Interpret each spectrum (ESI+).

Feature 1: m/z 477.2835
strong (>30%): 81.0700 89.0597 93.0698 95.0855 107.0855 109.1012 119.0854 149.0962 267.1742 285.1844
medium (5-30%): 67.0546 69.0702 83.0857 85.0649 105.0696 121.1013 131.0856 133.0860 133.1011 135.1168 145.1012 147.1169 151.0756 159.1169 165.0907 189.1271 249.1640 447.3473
Fragments with one fitting formula: 159.1169 C12H15+, 149.0962 C10H13O+, 147.1169 C11H15+, 145.1012 C11H13+, 135.1168 C10H15+, 133.1011 C10H13+, 133.0860 C6H13O3+, 131.0856 C10H11+, 119.0854 C9H11+, 109.1012 C8H13+, 107.0855 C8H11+, 105.0696 C8H9+, 95.0855 C7H11+, 93.0698 C7H9+, 89.0597 C4H9O2+, 85.0649 C5H9O+, 83.0857 C6H11+, 81.0700 C6H9+, 69.0702 C5H9+, 67.0546 C5H7+. Often a marker: 133.0860 (polyethylene glycol unit), 89.0597 (polyethylene glycol unit); isomers are possible. It comes off at 284 s.

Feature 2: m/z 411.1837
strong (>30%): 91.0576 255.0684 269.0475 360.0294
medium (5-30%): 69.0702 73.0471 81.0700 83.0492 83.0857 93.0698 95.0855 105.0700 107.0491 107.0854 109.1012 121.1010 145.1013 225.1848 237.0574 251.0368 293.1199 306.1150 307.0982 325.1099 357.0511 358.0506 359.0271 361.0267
Fragments with one fitting formula: 145.1013 C11H13+, 109.1012 C8H13+, 107.0854 C8H11+, 105.0700 C8H9+, 95.0855 C7H11+, 93.0698 C7H9+, 83.0857 C6H11+, 83.0492 C5H7O+, 81.0700 C6H9+, 69.0702 C5H9+. It comes off at 289 s.

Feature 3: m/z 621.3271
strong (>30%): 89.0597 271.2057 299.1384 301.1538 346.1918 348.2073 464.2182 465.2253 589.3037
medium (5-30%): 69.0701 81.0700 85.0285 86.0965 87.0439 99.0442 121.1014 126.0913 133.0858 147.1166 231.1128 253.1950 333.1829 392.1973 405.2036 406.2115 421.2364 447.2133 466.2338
Ion C34H45N4O7+, likely [M+H]+ of C34H44N4O7; structure open. (p = 0.70). It comes off at 290 s.
Annotated peaks: m/z 589.3037 C33H41N4O6+ (loss of CH4O) | m/z 466.2338 C26H32N3O5+ | m/z 464.2182 C26H30N3O5+ | m/z 447.2133 C23H31N2O7+ | m/z 421.2364 C27H33O4+ | m/z 406.2115 C24H28N3O3+ | m/z 405.2036 C21H29N2O6+ | m/z 392.1973 C23H26N3O3+ | m/z 348.2073 C22H26N3O+ | m/z 346.1918 C22H24N3O+ | m/z 333.1829 C21H23N3O+• | m/z 301.1538 C17H21N2O3+ | m/z 299.1384 C17H19N2O3+ | m/z 271.2057 C19H27O+ | m/z 253.1950 C19H25+ | m/z 231.1128 C13H15N2O2+ | m/z 147.1166 C11H15+ | m/z 126.0913 C7H12NO+ | m/z 99.0442 C5H7O2+ | m/z 87.0439 C4H7O2+ | m/z 86.0965 C5H12N+ | m/z 85.0285 C4H5O2+ | m/z 81.0700 C6H9+ | m/z 69.0701 C5H9+

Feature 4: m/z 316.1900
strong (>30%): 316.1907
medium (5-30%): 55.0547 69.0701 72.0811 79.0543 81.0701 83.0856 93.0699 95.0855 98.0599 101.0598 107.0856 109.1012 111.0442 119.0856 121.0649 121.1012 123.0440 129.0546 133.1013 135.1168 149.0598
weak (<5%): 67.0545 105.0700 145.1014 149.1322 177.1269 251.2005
Ion formula probably C19H26NO3+. (p = 0.72). It comes off at 290 s.
Annotated peaks: m/z 316.1907 C19H26NO3+ (precursor) | m/z 177.1269 C12H17O+ | m/z 149.1322 C11H17+ | m/z 149.0598 C9H9O2+ | m/z 145.1014 C11H13+ | m/z 135.1168 C10H15+ | m/z 133.1013 C10H13+ | m/z 129.0546 C6H9O3+ | m/z 123.0440 C7H7O2+ | m/z 121.0649 C8H9O+ | m/z 119.0856 C9H11+ | m/z 111.0442 C6H7O2+ | m/z 109.1012 C8H13+ | m/z 107.0856 C8H11+ | m/z 105.0700 C8H9+ | m/z 101.0598 C5H9O2+ | m/z 98.0599 C5H8NO+ | m/z 95.0855 C7H11+ | m/z 93.0699 C7H9+ | m/z 83.0856 C6H11+ | m/z 81.0701 C6H9+ | m/z 79.0543 C6H7+ | m/z 72.0811 C4H10N+ | m/z 69.0701 C5H9+ | m/z 67.0545 C5H7+ | m/z 55.0547 C4H7+

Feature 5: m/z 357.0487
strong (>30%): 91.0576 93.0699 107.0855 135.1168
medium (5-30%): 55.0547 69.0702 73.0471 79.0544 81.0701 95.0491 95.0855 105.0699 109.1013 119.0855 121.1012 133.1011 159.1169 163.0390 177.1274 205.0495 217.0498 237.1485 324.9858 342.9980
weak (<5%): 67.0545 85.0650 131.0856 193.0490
Formula candidates: C15H18ClN2O2S2+ (score 0.28, explains 75%). Fragments with one fitting formula: 135.1168 C10H15+, 133.1011 C10H13+, 119.0855 C9H11+, 109.1013 C8H13+, 107.0855 C8H11+, 105.0699 C8H9+, 95.0855 C7H11+, 93.0699 C7H9+, 81.0701 C6H9+, 79.0544 C6H7+, 69.0702 C5H9+, 55.0547 C4H7+. It comes off at 291 s.

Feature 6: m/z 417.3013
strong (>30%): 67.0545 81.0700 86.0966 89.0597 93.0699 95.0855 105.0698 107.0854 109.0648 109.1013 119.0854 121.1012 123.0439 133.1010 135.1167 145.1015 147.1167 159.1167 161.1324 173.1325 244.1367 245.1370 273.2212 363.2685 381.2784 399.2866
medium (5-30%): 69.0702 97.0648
Neutral losses: 3 H2O to 363.2685. Fragments with one fitting formula: 173.1325 C13H17+, 161.1324 C12H17+, 159.1167 C12H15+, 147.1167 C11H15+, 145.1015 C11H13+, 135.1167 C10H15+, 133.1010 C10H13+, 119.0854 C9H11+, 109.1013 C8H13+, 109.0648 C7H9O+, 107.0854 C8H11+, 105.0698 C8H9+, 95.0855 C7H11+, 93.0699 C7H9+, 89.0597 C4H9O2+, 86.0966 C5H12N+, 81.0700 C6H9+, 69.0702 C5H9+, 67.0545 C5H7+. Often a marker: 89.0597 (polyethylene glycol unit), 86.0966 (leucine or isoleucine immonium); isomers are possible. It comes off at 292 s.

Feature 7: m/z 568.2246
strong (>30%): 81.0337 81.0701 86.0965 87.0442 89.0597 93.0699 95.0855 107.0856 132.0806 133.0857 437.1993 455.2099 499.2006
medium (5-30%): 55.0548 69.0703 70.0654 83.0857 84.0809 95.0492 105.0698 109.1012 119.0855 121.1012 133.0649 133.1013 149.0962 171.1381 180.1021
Formula candidates: C23H38NO15+ (score 0.70, explains 100%). If C23H38NO15+: fragments: 499.2006 C20H35O14+, 455.2099 C19H35O12+, 437.1993 C19H33O11+, 180.1021 C10H14NO2+, 171.1381 C10H19O2+, 149.0962 C10H13O+, 133.1013 C10H13+, 133.0857 C6H13O3+, 133.0649 C9H9O+, 119.0855 C9H11+, 109.1012 C8H13+, 107.0856 C8H11+, 105.0698 C8H9+, 95.0855 C7H11+, 95.0492 C6H7O+, 93.0699 C7H9+, 89.0597 C4H9O2+, 87.0442 C4H7O2+, 83.0857 C6H11+, 81.0701 C6H9+, 81.0337 C5H5O+, 69.0703 C5H9+, 55.0548 C4H7+. It comes off at 292 s.

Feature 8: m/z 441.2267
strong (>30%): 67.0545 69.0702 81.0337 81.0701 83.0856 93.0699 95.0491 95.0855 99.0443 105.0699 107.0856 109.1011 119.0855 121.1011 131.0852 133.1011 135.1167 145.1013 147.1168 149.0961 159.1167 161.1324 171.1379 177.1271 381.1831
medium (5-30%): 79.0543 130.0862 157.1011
Fragments with one fitting formula: 161.1324 C12H17+, 159.1167 C12H15+, 157.1011 C12H13+, 149.0961 C10H13O+, 147.1168 C11H15+, 145.1013 C11H13+, 135.1167 C10H15+, 133.1011 C10H13+, 131.0852 C10H11+, 119.0855 C9H11+, 109.1011 C8H13+, 107.0856 C8H11+, 105.0699 C8H9+, 99.0443 C5H7O2+, 95.0855 C7H11+, 93.0699 C7H9+, 83.0856 C6H11+, 81.0701 C6H9+, 81.0337 C5H5O+, 79.0543 C6H7+, 69.0702 C5H9+, 67.0545 C5H7+. It comes off at 294 s.

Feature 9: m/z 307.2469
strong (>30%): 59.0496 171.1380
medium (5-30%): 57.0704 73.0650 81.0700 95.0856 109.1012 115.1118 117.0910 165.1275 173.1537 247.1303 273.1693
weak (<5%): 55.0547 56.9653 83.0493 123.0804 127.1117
Ion formula probably C16H35O5+. Class: Organooxygen compounds. (p = 0.63). It comes off at 304 s.
Annotated peaks: m/z 173.1537 C10H21O2+ | m/z 165.1275 C11H17O+ | m/z 127.1117 C8H15O+ | m/z 117.0910 C6H13O2+ | m/z 115.1118 C7H15O+ | m/z 109.1012 C8H13+ | m/z 95.0856 C7H11+ | m/z 81.0700 C6H9+ | m/z 73.0650 C4H9O+ | m/z 59.0496 C3H7O+ | m/z 57.0704 C4H9+
Candidates for C16H34O5 [M+H]+, with the chance of each: 3-[3-[3-(3-butoxypropoxy)propoxy]propoxy]propan-1-ol, CCCCOCCCOCCCOCCCOCCCO (10%) | CCCCOCC(C)OCC(C)OCC(C)OCC(C)O (10%) | something else (80%)

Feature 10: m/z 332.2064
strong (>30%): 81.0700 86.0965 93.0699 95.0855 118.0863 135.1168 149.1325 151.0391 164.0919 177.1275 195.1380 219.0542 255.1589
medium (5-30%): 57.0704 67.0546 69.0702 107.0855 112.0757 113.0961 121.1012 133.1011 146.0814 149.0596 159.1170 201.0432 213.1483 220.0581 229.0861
Ion formula probably C16H30NO6+. (p = 0.80). It comes off at 304 s.
Annotated peaks: m/z 255.1589 C14H23O4+ (loss of C2H7NO2) | m/z 213.1483 C12H21O3+ | m/z 195.1380 C12H19O2+ | m/z 177.1275 C12H17O+ | m/z 164.0919 C6H14NO4+ | m/z 159.1170 C12H15+ | m/z 151.0391 C8H7O3+ | m/z 149.1325 C11H17+ | m/z 149.0596 C9H9O2+ | m/z 135.1168 C10H15+ | m/z 133.1011 C10H13+ | m/z 113.0961 C7H13O+ | m/z 107.0855 C8H11+ | m/z 95.0855 C7H11+ | m/z 93.0699 C7H9+ | m/z 81.0700 C6H9+ | m/z 69.0702 C5H9+ | m/z 67.0546 C5H7+ | m/z 57.0704 C4H9+

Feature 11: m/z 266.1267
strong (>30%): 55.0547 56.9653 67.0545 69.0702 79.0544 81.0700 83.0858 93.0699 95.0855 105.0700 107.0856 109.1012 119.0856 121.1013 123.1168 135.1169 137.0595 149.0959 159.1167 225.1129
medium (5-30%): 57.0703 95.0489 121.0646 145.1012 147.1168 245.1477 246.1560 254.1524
Fragments with one fitting formula: 159.1167 C12H15+, 147.1168 C11H15+, 145.1012 C11H13+, 135.1169 C10H15+, 123.1168 C9H15+, 119.0856 C9H11+, 109.1012 C8H13+, 107.0856 C8H11+, 105.0700 C8H9+, 95.0855 C7H11+, 93.0699 C7H9+, 83.0858 C6H11+, 81.0700 C6H9+, 79.0544 C6H7+, 69.0702 C5H9+, 67.0545 C5H7+, 57.0703 C4H9+, 55.0547 C4H7+. It comes off at 305 s.

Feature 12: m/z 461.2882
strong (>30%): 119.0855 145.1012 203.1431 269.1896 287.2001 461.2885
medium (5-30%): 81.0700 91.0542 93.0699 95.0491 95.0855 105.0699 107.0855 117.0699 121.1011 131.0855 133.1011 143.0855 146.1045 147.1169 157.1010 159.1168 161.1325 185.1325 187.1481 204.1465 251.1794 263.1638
Ion formula probably C27H41O6+. (p = 0.61). It comes off at 306 s.
Annotated peaks: m/z 461.2885 C27H41O6+ (precursor) | m/z 287.2001 C19H27O2+ | m/z 269.1896 C19H25O+ | m/z 263.1638 C16H23O3+ | m/z 251.1794 C19H23+ | m/z 203.1431 C14H19O+ | m/z 187.1481 C14H19+ | m/z 185.1325 C14H17+ | m/z 161.1325 C12H17+ | m/z 159.1168 C12H15+ | m/z 157.1010 C12H13+ | m/z 147.1169 C11H15+ | m/z 145.1012 C11H13+ | m/z 143.0855 C11H11+ | m/z 133.1011 C10H13+ | m/z 131.0855 C10H11+ | m/z 119.0855 C9H11+ | m/z 117.0699 C9H9+ | m/z 107.0855 C8H11+ | m/z 105.0699 C8H9+ | m/z 95.0855 C7H11+ | m/z 95.0491 C6H7O+ | m/z 93.0699 C7H9+ | m/z 91.0542 C7H7+ | m/z 81.0700 C6H9+

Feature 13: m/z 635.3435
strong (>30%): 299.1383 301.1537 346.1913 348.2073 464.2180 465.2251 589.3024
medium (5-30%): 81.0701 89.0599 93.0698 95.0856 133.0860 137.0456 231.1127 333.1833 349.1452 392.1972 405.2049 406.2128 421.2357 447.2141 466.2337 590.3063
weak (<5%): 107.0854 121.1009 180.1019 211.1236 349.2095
Neutral losses: C2H6O to 589.3024. Fragments with one fitting formula: 133.0860 C6H13O3+, 95.0856 C7H11+, 93.0698 C7H9+, 89.0599 C4H9O2+, 81.0701 C6H9+. It comes off at 306 s.

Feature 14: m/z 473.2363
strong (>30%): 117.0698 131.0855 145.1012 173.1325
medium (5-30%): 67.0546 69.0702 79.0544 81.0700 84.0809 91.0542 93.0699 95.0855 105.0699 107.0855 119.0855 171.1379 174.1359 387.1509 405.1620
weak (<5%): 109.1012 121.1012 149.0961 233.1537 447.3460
Fragments with one fitting formula: 173.1325 C13H17+, 145.1012 C11H13+, 131.0855 C10H11+, 119.0855 C9H11+, 117.0698 C9H9+, 107.0855 C8H11+, 105.0699 C8H9+, 95.0855 C7H11+, 93.0699 C7H9+, 91.0542 C7H7+, 84.0809 C5H10N+, 81.0700 C6H9+, 79.0544 C6H7+, 69.0702 C5H9+, 67.0546 C5H7+. Often a marker: 84.0809 (lysine or pipecolate immonium); isomers are possible. It comes off at 323 s.

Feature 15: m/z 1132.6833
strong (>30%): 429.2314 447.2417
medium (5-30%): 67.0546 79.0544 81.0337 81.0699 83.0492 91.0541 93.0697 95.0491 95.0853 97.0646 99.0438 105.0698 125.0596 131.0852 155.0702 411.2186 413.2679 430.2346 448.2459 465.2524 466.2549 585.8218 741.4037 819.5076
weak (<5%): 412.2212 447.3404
Fragments with one fitting formula: 131.0852 C10H11+, 105.0698 C8H9+, 95.0853 C7H11+, 93.0697 C7H9+, 91.0541 C7H7+, 83.0492 C5H7O+, 81.0699 C6H9+, 81.0337 C5H5O+, 79.0544 C6H7+, 67.0546 C5H7+. It comes off at 325 s.

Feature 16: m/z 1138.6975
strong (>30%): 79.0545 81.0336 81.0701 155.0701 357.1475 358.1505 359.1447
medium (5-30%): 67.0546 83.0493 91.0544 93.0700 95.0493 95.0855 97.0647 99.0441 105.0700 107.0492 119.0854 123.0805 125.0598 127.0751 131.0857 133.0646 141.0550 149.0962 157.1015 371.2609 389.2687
Fragments with one fitting formula: 157.1015 C12H13+, 149.0962 C10H13O+, 141.0550 C7H9O3+, 131.0857 C10H11+, 125.0598 C7H9O2+, 123.0805 C8H11O+, 119.0854 C9H11+, 107.0492 C7H7O+, 105.0700 C8H9+, 99.0441 C5H7O2+, 95.0855 C7H11+, 95.0493 C6H7O+, 93.0700 C7H9+, 91.0544 C7H7+, 83.0493 C5H7O+, 81.0701 C6H9+, 81.0336 C5H5O+, 79.0545 C6H7+, 67.0546 C5H7+. Often a marker: 91.0544 (benzyl or tropylium); isomers are possible. It comes off at 326 s.

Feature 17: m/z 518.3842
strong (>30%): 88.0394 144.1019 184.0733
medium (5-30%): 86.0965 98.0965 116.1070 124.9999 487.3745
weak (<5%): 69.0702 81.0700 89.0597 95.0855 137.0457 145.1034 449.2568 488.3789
Formula candidates: C31H52NO5+ (score 0.65, explains 80%). If C31H52NO5+: main product ions: 144.1019 C7H14NO2+, 116.1070 C6H14NO+, 98.0965 C6H12N+, 88.0394 C3H6NO2+, 86.0965 C5H12N+. It comes off at 338 s.

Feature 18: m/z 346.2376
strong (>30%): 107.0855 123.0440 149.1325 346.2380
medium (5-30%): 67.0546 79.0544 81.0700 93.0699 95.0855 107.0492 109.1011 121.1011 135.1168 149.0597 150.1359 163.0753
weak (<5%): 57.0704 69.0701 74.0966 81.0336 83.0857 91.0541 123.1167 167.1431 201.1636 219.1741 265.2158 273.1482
Ion formula probably C21H32NO3+. (p = 0.90). It comes off at 339 s.
Annotated peaks: m/z 346.2380 C21H32NO3+ (precursor) | m/z 273.1482 C17H21O3+ (loss of C4H11N) | m/z 219.1741 C15H23O+ | m/z 201.1636 C15H21+ | m/z 167.1431 C11H19O+ | m/z 163.0753 C10H11O2+ | m/z 149.1325 C11H17+ | m/z 149.0597 C9H9O2+ | m/z 135.1168 C10H15+ | m/z 123.0440 C7H7O2+ | m/z 109.1011 C8H13+ | m/z 107.0855 C8H11+ | m/z 107.0492 C7H7O+ | m/z 95.0855 C7H11+ | m/z 93.0699 C7H9+ | m/z 81.0700 C6H9+ | m/z 79.0544 C6H7+ | m/z 74.0966 C4H12N+ | m/z 69.0701 C5H9+ | m/z 67.0546 C5H7+ | m/z 57.0704 C4H9+

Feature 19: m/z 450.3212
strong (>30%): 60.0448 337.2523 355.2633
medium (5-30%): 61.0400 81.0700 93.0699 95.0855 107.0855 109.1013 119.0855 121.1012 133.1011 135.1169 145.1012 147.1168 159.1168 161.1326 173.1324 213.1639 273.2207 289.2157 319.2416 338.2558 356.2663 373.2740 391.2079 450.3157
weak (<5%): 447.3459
Ion formula probably C26H44NO5+. Class: Steroids and steroid derivatives. (p = 0.78). It comes off at 344 s.
Annotated peaks: m/z 373.2740 C24H37O3+ (loss of C2H7NO2) | m/z 355.2633 C24H35O2+ (loss of C2H9NO3) | m/z 337.2523 C24H33O+ | m/z 319.2416 C24H31+ | m/z 289.2157 C19H29O2+ | m/z 273.2207 C19H29O+ | m/z 213.1639 C16H21+ | m/z 173.1324 C13H17+ | m/z 161.1326 C12H17+ | m/z 159.1168 C12H15+ | m/z 147.1168 C11H15+ | m/z 145.1012 C11H13+ | m/z 135.1169 C10H15+ | m/z 133.1011 C10H13+ | m/z 119.0855 C9H11+ | m/z 109.1013 C8H13+ | m/z 107.0855 C8H11+ | m/z 95.0855 C7H11+ | m/z 93.0699 C7H9+ | m/z 81.0700 C6H9+

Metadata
Organism: Homo sapiens
MS platform: Q Exactive
Study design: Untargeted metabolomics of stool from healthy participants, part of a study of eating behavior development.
Material: stool
Extract: ethanol-water (9:1)
Method: C18 RP-UHPLC, Q Exactive, positive mode
Clinical group: healthy
Title: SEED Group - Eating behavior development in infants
